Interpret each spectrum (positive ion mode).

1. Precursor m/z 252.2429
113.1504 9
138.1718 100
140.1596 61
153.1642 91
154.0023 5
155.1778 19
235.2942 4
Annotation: Ion formula C15H30N3+; adduct and structure open. A better scan would help confirm this. Much of the strong signal is not assigned to this ion. RT 38.3 min.

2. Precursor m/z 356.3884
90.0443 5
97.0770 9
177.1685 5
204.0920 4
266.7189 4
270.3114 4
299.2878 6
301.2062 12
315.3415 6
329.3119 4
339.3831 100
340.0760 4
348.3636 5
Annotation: Best ion formula, uncertain: C23H50NO+. A better scan would help confirm this. RT 38.3 min.

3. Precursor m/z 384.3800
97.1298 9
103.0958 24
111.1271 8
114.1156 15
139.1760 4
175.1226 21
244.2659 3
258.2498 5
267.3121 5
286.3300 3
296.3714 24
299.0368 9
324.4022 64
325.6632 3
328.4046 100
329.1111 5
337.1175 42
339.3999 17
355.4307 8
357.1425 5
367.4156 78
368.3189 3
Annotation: Best ion formula, uncertain: C24H50NO2+. A better scan would help confirm this. Much of the strong signal is not assigned to this ion. RT 38.3 min.

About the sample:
Source: Homo sapiens
Acquired on: LTQ Orbitrap Velos
Study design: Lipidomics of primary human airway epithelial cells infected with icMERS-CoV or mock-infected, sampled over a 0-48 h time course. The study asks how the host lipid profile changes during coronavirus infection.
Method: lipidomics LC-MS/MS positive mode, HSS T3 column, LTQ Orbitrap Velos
Material: primary human airway epithelial cells
Treatment: mock infection
Time: 12 h
Project: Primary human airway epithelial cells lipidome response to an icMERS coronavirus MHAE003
